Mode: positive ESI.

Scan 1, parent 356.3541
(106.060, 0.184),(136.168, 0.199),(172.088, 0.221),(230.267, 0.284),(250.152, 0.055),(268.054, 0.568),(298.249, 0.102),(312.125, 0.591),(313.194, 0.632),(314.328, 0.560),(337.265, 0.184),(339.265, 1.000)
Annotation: Ion formula C22H46NO2+; adduct and structure open. Much of the strong signal is not assigned to this ion. Observed at 24.2 min.

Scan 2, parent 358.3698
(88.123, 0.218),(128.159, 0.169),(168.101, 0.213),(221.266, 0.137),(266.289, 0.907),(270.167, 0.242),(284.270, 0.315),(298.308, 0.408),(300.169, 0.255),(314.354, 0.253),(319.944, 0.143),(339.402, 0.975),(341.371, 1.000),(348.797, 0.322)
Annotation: Best ion formula, uncertain: C22H48NO2+. Observed at 23.8 min.

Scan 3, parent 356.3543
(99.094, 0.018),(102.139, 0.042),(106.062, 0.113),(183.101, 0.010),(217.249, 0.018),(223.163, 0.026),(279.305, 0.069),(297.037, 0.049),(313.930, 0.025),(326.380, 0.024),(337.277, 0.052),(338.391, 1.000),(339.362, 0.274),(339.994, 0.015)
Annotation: Ion formula C22H46NO2+; adduct and structure open. Much of the strong signal is not assigned to this ion. Observed at 23.7 min.

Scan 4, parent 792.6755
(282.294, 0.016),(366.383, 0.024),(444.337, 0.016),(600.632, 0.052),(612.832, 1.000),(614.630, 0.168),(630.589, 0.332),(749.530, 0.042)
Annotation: Ion formula C48H90NO7+; adduct and structure open. This scan alone may not settle the call. Much of the strong signal is not assigned to this ion. Observed at 23.7 min.

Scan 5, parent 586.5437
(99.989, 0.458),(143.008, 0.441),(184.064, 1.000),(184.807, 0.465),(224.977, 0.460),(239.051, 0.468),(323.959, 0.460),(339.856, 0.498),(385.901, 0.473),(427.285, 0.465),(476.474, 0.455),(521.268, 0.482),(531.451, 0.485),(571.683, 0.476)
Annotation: Best ion formula, uncertain: C35H72NO5+. This scan alone may not settle the call. Much of the strong signal is not assigned to this ion. Observed at 23.4 min.

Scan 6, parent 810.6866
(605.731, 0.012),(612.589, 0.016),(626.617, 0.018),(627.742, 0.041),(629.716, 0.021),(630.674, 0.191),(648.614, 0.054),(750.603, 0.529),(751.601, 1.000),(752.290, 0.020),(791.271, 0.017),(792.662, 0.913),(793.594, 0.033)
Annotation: Best ion formula, uncertain: C48H92NO8+. This scan alone may not settle the call. Observed at 23.7 min.

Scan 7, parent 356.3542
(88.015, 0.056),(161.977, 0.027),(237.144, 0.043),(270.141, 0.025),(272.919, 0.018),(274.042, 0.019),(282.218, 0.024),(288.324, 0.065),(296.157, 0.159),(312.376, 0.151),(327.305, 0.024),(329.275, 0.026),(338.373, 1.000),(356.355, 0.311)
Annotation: Best ion formula, uncertain: C22H46NO2+. Much of the strong signal is not assigned to this ion. Observed at 24.0 min.

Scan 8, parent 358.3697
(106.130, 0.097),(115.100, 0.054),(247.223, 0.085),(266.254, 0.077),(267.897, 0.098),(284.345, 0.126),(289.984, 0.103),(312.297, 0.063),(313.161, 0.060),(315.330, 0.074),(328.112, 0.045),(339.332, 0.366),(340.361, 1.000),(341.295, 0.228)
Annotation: Best ion formula, uncertain: C22H48NO2+. Observed at 24.2 min.
Fragment ions: m/z 340.361 C22H46NO+ (loss of H2O)

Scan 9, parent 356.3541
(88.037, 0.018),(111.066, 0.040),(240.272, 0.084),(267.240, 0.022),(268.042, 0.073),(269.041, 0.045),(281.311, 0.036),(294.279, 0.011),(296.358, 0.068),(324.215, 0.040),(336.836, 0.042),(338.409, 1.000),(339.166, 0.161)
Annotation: Ion formula C22H46NO2+; adduct and structure open. Much of the strong signal is not assigned to this ion. Observed at 23.8 min.

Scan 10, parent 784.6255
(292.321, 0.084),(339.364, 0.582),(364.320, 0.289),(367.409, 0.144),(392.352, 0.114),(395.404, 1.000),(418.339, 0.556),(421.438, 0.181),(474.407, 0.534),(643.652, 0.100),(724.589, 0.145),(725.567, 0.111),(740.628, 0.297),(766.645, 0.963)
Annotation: Best ion formula, uncertain: C45H87NO7P+. Observed at 24.1 min.

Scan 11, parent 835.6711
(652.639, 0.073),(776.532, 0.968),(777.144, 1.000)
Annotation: Ion formula C47H93N2NaO6P+; adduct and structure open. This scan alone may not settle the call. Much of the strong signal is not assigned to this ion. Observed at 23.7 min.

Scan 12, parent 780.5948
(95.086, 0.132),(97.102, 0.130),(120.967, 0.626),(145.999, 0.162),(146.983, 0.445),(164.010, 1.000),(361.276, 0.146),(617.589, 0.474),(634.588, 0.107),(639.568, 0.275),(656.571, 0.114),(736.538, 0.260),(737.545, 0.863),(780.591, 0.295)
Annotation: Best ion formula, uncertain: C45H83NO7P+. Observed at 23.3 min.

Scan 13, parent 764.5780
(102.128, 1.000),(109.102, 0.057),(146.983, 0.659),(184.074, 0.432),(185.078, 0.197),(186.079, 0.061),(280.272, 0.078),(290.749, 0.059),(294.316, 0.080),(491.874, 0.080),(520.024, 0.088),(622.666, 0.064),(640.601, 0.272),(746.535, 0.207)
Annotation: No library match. No confident formula. Small ions: 109.102 C8H13+, 102.128 C6H16N+. Observed at 23.9 min.

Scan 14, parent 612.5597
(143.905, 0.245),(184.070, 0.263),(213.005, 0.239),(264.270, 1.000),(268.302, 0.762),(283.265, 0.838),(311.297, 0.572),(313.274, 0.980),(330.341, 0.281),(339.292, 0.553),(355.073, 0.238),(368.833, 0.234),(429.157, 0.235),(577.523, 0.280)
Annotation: Ion formula C37H74NO5+; adduct and structure open. This scan alone may not settle the call. Observed at 23.6 min.
Fragment ions: m/z 577.523 C37H69O4+ (loss of H2O + NH3); m/z 339.292 C21H39O3+; m/z 313.274 C19H37O3+; m/z 311.297 C20H39O2+; m/z 283.265 C18H35O2+; m/z 268.302 C18H38N+; m/z 264.270 C18H34N+

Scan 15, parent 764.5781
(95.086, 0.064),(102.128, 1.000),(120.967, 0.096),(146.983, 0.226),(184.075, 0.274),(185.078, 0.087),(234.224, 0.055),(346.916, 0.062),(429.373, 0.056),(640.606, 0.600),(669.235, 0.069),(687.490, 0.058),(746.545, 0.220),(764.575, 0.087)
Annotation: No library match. No confident formula. Small ions: 102.128 C6H16N+, 95.086 C7H11+. Observed at 24.2 min.

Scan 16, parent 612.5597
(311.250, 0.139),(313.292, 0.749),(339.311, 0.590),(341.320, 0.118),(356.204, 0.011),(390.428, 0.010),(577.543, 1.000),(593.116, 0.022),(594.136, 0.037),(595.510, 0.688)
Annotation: Best ion formula, uncertain: C37H74NO5+. Observed at 23.6 min.

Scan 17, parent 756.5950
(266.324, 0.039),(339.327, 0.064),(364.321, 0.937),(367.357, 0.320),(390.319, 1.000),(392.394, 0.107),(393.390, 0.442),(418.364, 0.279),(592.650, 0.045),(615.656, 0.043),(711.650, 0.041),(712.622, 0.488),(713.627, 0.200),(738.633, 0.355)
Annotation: Best ion formula, uncertain: C43H83NO7P+. This scan alone may not settle the call. Observed at 23.3 min.

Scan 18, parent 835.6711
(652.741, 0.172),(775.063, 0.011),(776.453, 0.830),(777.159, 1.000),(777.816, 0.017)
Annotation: Ion formula C47H93N2NaO6P+; adduct and structure open. This scan alone may not settle the call. Much of the strong signal is not assigned to this ion. Observed at 23.4 min.

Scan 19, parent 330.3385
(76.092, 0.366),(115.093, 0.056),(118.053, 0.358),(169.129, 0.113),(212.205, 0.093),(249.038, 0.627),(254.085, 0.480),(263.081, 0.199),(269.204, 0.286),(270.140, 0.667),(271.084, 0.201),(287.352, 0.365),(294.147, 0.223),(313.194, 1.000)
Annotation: Best ion formula, uncertain: C20H44NO2+. Much of the strong signal is not assigned to this ion. Observed at 24.1 min.

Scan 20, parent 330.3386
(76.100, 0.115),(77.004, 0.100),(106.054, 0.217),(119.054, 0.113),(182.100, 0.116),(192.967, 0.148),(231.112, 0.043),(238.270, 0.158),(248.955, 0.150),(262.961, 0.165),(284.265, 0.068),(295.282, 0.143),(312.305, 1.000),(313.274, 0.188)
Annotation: Ion formula C20H44NO2+; adduct and structure open. Much of the strong signal is not assigned to this ion. Observed at 24.2 min.

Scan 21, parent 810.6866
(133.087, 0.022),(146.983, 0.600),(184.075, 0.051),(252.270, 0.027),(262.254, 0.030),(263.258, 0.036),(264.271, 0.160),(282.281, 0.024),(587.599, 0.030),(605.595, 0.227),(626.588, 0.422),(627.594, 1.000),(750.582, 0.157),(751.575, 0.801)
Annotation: Tentatively the lipid HexCer 42:2;O2 (C48H91NO8, [M+H]+). Observed at 23.7 min.

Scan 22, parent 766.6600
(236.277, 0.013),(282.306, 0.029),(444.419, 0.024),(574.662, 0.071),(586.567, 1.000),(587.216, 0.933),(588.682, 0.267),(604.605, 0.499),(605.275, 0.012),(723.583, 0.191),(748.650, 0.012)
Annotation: Best ion formula, uncertain: C46H88NO7+. Observed at 23.7 min.

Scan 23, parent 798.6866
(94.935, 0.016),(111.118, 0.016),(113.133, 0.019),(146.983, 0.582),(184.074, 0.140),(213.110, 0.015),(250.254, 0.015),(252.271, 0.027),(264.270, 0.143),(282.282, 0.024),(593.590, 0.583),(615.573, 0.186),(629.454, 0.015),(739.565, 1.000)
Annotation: Best ion formula, uncertain: C47H92NO8+. This scan alone may not settle the call. Observed at 24.2 min.

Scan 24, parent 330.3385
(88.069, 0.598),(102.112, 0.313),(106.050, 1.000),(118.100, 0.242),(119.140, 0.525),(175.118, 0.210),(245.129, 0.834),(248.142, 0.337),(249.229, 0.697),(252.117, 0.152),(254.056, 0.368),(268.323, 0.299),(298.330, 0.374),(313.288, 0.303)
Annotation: Best ion formula, uncertain: C20H44NO2+. Much of the strong signal is not assigned to this ion. Observed at 23.9 min.

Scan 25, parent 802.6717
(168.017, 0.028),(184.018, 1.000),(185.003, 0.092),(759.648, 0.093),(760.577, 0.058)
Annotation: Ion formula C46H93NO7P+; adduct and structure open. This scan alone may not settle the call. Observed at 24.1 min.

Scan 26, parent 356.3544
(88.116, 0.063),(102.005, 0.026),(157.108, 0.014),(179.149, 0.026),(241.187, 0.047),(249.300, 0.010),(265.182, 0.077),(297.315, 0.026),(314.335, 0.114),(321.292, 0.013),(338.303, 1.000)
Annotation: Best ion formula, uncertain: C22H46NO2+. Much of the strong signal is not assigned to this ion. Observed at 23.3 min.

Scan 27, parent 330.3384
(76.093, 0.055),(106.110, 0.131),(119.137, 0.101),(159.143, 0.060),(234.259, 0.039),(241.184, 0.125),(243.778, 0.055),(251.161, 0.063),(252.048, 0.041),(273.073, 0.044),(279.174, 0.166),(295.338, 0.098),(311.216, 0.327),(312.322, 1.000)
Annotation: Best ion formula, uncertain: C20H44NO2+. Much of the strong signal is not assigned to this ion. Observed at 23.6 min.

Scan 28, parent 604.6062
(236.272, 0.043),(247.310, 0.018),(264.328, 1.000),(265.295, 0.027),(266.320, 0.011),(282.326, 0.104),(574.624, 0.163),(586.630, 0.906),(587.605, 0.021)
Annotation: Ion formula C40H78NO2+; adduct and structure open. This scan alone may not settle the call. Much of the strong signal is not assigned to this ion. Observed at 23.8 min.

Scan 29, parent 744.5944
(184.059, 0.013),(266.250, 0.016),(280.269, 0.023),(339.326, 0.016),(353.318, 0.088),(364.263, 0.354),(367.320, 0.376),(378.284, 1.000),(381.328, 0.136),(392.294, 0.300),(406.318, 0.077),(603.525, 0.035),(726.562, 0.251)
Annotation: Best ion formula, uncertain: C42H83NO7P+. Observed at 23.7 min.

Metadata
Organism: Homo sapiens
MS platform: LTQ Orbitrap Velos
Study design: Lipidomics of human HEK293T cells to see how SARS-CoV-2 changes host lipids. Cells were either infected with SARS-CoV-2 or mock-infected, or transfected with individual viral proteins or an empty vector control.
Sample metadata: material: cells; treatment: empty vector control (PLVX); time: 48 h; strain: HEK293T
Data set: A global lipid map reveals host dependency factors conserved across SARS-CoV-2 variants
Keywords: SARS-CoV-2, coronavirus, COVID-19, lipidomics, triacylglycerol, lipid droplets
